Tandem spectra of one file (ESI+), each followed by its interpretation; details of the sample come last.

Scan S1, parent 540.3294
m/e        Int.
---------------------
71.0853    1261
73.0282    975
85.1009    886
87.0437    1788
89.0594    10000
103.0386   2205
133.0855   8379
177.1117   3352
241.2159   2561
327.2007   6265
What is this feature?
Candidate ion formulas, none certain: C25H51NO9P+, score 0.45. By mass alone: 103.0386 C4H7O3+, 89.0594 C4H9O2+, 87.0437 C4H7O2+, 85.1009 C6H13+, 73.0282 C3H5O2+, 71.0853 C5H11+. Possible markers: 89.0594 (polyethylene glycol unit). The spectrum may be mixed. Eluted at 93 s. Energy setting: 35.

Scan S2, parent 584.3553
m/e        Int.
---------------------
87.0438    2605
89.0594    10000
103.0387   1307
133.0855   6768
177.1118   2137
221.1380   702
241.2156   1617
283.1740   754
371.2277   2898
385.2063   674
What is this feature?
Likely multiply charged ion. This ion alone may not settle the call. (p = 0.90) The spectrum may be mixed. Eluted at 93 s. Energy setting: 35.

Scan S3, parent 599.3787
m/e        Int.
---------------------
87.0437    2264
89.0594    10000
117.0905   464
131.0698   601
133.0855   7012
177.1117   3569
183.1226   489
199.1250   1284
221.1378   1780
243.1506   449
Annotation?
Likely multiply charged ion. This ion alone may not settle the call. (p = 0.90). Eluted at 94 s. Energy setting: 35.

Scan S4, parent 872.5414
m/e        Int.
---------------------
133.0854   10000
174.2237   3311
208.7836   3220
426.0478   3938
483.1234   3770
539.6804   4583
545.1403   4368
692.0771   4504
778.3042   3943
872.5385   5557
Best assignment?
Not annotated. Eluted at 95 s. Energy setting: 35.

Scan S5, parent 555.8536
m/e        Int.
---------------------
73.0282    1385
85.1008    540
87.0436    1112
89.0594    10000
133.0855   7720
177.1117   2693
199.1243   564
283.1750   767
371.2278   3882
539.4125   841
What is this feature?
By mass alone: 89.0594 C4H9O2+, 87.0436 C4H7O2+, 85.1008 C6H13+, 73.0282 C3H5O2+. Possible markers: 89.0594 (polyethylene glycol unit). The spectrum may be mixed. Eluted at 95 s. Energy setting: 35.

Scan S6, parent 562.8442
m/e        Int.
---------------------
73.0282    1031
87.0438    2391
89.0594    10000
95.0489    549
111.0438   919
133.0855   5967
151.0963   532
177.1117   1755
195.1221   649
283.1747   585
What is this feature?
By mass alone: 151.0963 C6H15O4+, 111.0438 C6H7O2+, 95.0489 C6H7O+, 89.0594 C4H9O2+, 87.0438 C4H7O2+, 73.0282 C3H5O2+. Possible markers: 89.0594 (polyethylene glycol unit). The spectrum may be mixed. Eluted at 95 s. Energy setting: 35.

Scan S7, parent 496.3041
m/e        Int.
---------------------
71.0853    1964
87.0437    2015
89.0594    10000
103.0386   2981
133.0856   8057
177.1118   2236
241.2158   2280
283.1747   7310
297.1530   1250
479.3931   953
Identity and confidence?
Candidate ion formulas, none certain: C23H47NO8P+, score 0.13. By mass alone: 103.0386 C4H7O3+, 89.0594 C4H9O2+, 87.0437 C4H7O2+, 71.0853 C5H11+. Possible markers: 89.0594 (polyethylene glycol unit). The spectrum may be mixed. Eluted at 96 s. Energy setting: 35.

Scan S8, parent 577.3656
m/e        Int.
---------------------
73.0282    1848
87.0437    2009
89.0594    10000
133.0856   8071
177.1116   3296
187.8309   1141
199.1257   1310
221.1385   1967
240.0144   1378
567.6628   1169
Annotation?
By mass alone: 89.0594 C4H9O2+, 87.0437 C4H7O2+, 73.0282 C3H5O2+. Possible markers: 89.0594 (polyethylene glycol unit). The spectrum may be mixed. Eluted at 96 s. Energy setting: 35.

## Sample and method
Organism or sample type: Homo sapiens
Mass spectrometer: Obitrap ID-X Tribrid
Study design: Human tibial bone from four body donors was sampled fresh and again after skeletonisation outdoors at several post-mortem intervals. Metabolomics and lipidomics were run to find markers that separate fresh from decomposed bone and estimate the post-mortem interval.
Material: tibial bone
Time: 219 days post-mortem
Decomposition stage: Skeletonised
Clinical group: deceased body donor
Method: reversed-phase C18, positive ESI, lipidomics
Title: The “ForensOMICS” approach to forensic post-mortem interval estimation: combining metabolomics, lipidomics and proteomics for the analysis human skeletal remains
